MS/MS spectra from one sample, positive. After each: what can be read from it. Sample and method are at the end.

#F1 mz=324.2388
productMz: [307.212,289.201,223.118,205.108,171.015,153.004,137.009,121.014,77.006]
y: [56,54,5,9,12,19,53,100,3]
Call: Losses from the precursor: NH3 to 307.212, H2O + NH3 to 289.201. RT = 743 s

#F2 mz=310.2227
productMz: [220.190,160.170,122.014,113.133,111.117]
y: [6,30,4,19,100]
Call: Formula candidates: C14H32NO6+ (score 0.72, explains 100%). Under C14H32NO6+: main product ions: 220.190 C11H26NO3+, 160.170 C9H22NO+, 113.133 C8H17+, 111.117 C8H15+. RT = 690 s

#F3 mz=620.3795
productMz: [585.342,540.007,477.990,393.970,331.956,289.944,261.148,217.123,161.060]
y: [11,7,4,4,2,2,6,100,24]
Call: Likely formula C34H50O9 ([M+NH4]+, ion C34H54NO9+). Estimated probability 0.83. RT = 714 s.
Candidates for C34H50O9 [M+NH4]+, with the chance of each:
Cc1cc(CCC(=O)OCCOCCOCCOC(=O)CC(O)c2cc(C)c(O)c(C(C)(C)C)c2)cc(C(C)(C)C)c1O (in silico) (0.11)
Cc1cc(CCC(=O)OCCOCCOCCOC(=O)CCc2cc(CO)c(O)c(C(C)(C)C)c2)cc(C(C)(C)C)c1O (in silico) (0.07)
other (0.82)
Peaks:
161.060 C10H9O2+
217.123 C14H17O2+
261.148 C16H21O3+
585.342 C34H49O8+ loss of H2O + NH3

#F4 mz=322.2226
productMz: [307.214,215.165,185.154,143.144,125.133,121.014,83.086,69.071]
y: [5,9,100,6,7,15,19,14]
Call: Ion formula probably C15H32NO6+. Estimated probability 0.65. RT = 614 s.
Peaks:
69.071 C5H9+
83.086 C6H11+
121.014 C3H5O5+
125.133 C9H17+
143.144 C9H19O+
185.154 C11H21O2+
215.165 C12H23O3+

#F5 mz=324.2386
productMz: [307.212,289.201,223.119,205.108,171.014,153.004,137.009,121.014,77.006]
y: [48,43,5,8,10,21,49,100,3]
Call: Losses from the precursor: NH3 to 307.212, H2O + NH3 to 289.201. RT = 729 s

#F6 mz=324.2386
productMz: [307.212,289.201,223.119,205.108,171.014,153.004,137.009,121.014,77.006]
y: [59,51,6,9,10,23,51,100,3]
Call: Losses from the precursor: NH3 to 307.212, H2O + NH3 to 289.201. RT = 730 s

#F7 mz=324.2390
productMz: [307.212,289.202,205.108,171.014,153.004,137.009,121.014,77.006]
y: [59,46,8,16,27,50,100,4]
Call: Losses from the precursor: NH3 to 307.212, H2O + NH3 to 289.202. RT = 712 s

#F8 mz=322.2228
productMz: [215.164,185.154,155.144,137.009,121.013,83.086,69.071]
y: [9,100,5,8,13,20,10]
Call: Ion formula probably C15H32NO6+. Estimated probability 0.65. RT = 600 s.
Peaks:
69.071 C5H9+
83.086 C6H11+
121.013 C3H5O5+
137.009 C3H5O6+
155.144 C10H19O+
185.154 C11H21O2+
215.164 C12H23O3+

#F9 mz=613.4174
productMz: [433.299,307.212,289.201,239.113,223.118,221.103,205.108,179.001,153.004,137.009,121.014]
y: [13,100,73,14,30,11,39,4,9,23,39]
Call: The ion at 307.212 would be the monomer if this is a proton-bound dimer. Formula candidates: C31H57N4O8+ (score 0.11, explains 96%). RT = 722 s

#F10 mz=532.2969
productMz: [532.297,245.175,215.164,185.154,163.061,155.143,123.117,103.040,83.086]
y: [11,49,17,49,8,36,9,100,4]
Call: Low-mass fragments fit 123.117 C9H15+, 103.040 C4H7O3+. Formula candidates: C22H46NO13+ (score 0.17, explains 100%). RT = 715 s

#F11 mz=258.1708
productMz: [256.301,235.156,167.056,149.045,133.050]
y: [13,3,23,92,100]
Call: Likely siloxane background ion. Estimated probability 0.95. RT = 733 s

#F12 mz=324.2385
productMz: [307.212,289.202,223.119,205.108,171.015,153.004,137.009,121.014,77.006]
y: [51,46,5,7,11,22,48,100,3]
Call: Losses from the precursor: NH3 to 307.212, H2O + NH3 to 289.202. RT = 728 s

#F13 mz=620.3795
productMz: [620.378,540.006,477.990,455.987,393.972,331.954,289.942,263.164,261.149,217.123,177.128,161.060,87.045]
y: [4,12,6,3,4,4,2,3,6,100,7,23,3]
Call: Likely formula C34H50O9 ([M+NH4]+, ion C34H54NO9+). Estimated probability 0.84. RT = 729 s.
Candidates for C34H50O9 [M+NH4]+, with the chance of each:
Cc1cc(CCC(=O)OCCOCCOCCOC(=O)CC(O)c2cc(C)c(O)c(C(C)(C)C)c2)cc(C(C)(C)C)c1O (in silico) (0.11)
Cc1cc(CCC(=O)OCCOCCOCCOC(=O)CCc2cc(CO)c(O)c(C(C)(C)C)c2)cc(C(C)(C)C)c1O (in silico) (0.07)
other (0.82)
Peaks:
161.060 C10H9O2+
177.128 C12H17O+
217.123 C14H17O2+
261.149 C16H21O3+
620.378 C34H54NO9+ (precursor)

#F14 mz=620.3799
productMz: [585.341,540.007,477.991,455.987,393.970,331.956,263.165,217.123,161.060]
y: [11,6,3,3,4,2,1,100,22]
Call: Likely formula C34H50O9 ([M+NH4]+, ion C34H54NO9+). Estimated probability 0.83. RT = 713 s.
Candidates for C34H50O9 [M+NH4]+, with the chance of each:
Cc1cc(CCC(=O)OCCOCCOCCOC(=O)CC(O)c2cc(C)c(O)c(C(C)(C)C)c2)cc(C(C)(C)C)c1O (in silico) (0.11)
Cc1cc(CCC(=O)OCCOCCOCCOC(=O)CCc2cc(CO)c(O)c(C(C)(C)C)c2)cc(C(C)(C)C)c1O (in silico) (0.07)
other (0.82)
Peaks:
161.060 C10H9O2+
217.123 C14H17O2+
585.341 C34H49O8+ loss of H2O + NH3

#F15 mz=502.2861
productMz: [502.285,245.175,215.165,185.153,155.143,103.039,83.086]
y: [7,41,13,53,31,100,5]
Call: Likely formula C21H40O12 ([M+NH4]+, ion C21H44NO12+). Estimated probability 0.85. RT = 705 s.
Peaks:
83.086 C6H11+
103.039 C4H7O3+
155.143 C10H19O+
185.153 C11H21O2+
215.165 C12H23O3+
245.175 C13H25O4+
502.285 C21H44NO12+ (precursor)

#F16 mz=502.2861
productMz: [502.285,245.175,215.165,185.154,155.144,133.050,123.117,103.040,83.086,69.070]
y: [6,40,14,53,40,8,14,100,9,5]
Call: Likely formula C21H40O12 ([M+NH4]+, ion C21H44NO12+). Estimated probability 0.85. RT = 707 s.
Peaks:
69.070 C5H9+
83.086 C6H11+
103.040 C4H7O3+
123.117 C9H15+
133.050 C5H9O4+
155.144 C10H19O+
185.154 C11H21O2+
215.165 C12H23O3+
245.175 C13H25O4+
502.285 C21H44NO12+ (precursor)

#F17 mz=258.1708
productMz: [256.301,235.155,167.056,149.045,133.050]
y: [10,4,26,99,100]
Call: Likely siloxane background ion. Estimated probability 0.95. RT = 735 s

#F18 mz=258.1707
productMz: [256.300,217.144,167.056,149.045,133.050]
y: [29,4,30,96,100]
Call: Likely siloxane background ion. Estimated probability 0.95. RT = 721 s

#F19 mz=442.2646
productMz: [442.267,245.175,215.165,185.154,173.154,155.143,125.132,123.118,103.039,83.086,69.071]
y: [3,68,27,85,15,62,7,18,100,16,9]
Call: Likely formula C19H36O10 ([M+NH4]+, ion C19H40NO10+). Estimated probability 0.83. RT = 686 s.
Peaks:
69.071 C5H9+
83.086 C6H11+
103.039 C4H7O3+
123.118 C9H15+
125.132 C9H17+
155.143 C10H19O+
173.154 C10H21O2+
185.154 C11H21O2+
215.165 C12H23O3+
245.175 C13H25O4+
442.267 C19H40NO10+ (precursor)

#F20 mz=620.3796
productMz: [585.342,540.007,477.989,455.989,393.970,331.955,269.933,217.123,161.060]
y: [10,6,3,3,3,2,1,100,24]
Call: Likely formula C34H50O9 ([M+NH4]+, ion C34H54NO9+). Estimated probability 0.83. RT = 712 s.
Candidates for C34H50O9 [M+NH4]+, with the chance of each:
Cc1cc(CCC(=O)OCCOCCOCCOC(=O)CC(O)c2cc(C)c(O)c(C(C)(C)C)c2)cc(C(C)(C)C)c1O (in silico) (0.11)
Cc1cc(CCC(=O)OCCOCCOCCOC(=O)CCc2cc(CO)c(O)c(C(C)(C)C)c2)cc(C(C)(C)C)c1O (in silico) (0.07)
other (0.82)
Peaks:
161.060 C10H9O2+
217.123 C14H17O2+
585.342 C34H49O8+ loss of H2O + NH3

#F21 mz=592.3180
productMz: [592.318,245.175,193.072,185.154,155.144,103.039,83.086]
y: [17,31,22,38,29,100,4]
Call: Low-mass fragments fit 155.144 C10H19O+, 103.039 C4H7O3+. Formula candidates: C24H50NO15+ (score 0.09, explains 100%). RT = 735 s

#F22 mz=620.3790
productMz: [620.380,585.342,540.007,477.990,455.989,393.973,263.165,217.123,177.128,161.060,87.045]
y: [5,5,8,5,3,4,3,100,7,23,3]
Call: Likely formula C34H50O9 ([M+NH4]+, ion C34H54NO9+). Estimated probability 0.84. RT = 727 s.
Candidates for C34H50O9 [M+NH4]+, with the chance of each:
Cc1cc(CCC(=O)OCCOCCOCCOC(=O)CC(O)c2cc(C)c(O)c(C(C)(C)C)c2)cc(C(C)(C)C)c1O (in silico) (0.11)
Cc1cc(CCC(=O)OCCOCCOCCOC(=O)CCc2cc(CO)c(O)c(C(C)(C)C)c2)cc(C(C)(C)C)c1O (in silico) (0.07)
other (0.82)
Peaks:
161.060 C10H9O2+
177.128 C12H17O+
217.123 C14H17O2+
585.342 C34H49O8+ loss of H2O + NH3
620.380 C34H54NO9+ (precursor)

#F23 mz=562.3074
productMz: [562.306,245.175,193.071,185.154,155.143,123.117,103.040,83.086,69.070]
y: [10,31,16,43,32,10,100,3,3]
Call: Low-mass fragments fit 123.117 C9H15+, 103.040 C4H7O3+. Formula candidates: C23H48NO14+ (score 0.13, explains 100%). RT = 725 s

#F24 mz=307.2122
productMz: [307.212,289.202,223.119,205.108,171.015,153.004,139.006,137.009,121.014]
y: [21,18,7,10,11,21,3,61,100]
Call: Losses from the precursor: H2O to 289.202. Formula candidates: C16H27N4O2+ (score 0.19, explains 74%). RT = 733 s

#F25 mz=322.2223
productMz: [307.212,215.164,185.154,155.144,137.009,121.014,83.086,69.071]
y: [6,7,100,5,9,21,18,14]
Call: Ion formula probably C15H32NO6+. Estimated probability 0.65. RT = 616 s.
Peaks:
69.071 C5H9+
83.086 C6H11+
121.014 C3H5O5+
137.009 C3H5O6+
155.144 C10H19O+
185.154 C11H21O2+
215.164 C12H23O3+

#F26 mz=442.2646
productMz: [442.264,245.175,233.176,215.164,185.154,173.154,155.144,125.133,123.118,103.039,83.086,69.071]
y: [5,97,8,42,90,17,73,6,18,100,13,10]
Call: Likely formula C19H36O10 ([M+NH4]+, ion C19H40NO10+). Estimated probability 0.82. RT = 687 s.
Peaks:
69.071 C5H9+
83.086 C6H11+
103.039 C4H7O3+
123.118 C9H15+
125.133 C9H17+
155.144 C10H19O+
173.154 C10H21O2+
185.154 C11H21O2+
215.164 C12H23O3+
233.176 C12H25O4+
245.175 C13H25O4+
442.264 C19H40NO10+ (precursor)

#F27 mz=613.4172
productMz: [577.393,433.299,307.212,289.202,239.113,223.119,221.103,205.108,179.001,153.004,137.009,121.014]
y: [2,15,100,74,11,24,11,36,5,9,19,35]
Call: The ion at 307.212 would be the monomer if this is a proton-bound dimer. Formula candidates: C31H57N4O8+ (score 0.12, explains 96%). RT = 724 s

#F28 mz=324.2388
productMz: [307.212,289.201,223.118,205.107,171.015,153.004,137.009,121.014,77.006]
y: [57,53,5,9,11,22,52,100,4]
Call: Losses from the precursor: NH3 to 307.212, H2O + NH3 to 289.201. RT = 746 s

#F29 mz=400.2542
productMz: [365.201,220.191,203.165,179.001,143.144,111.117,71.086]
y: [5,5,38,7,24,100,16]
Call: Low-mass fragments fit 143.144 C9H19O+, 111.117 C8H15+, 71.086 C5H11+. RT = 718 s

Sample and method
Acquired on: impact II
Study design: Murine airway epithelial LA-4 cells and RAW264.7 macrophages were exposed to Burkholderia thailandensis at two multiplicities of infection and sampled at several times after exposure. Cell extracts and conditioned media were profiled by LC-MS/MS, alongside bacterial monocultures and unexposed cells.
Run type: blank
Dataset: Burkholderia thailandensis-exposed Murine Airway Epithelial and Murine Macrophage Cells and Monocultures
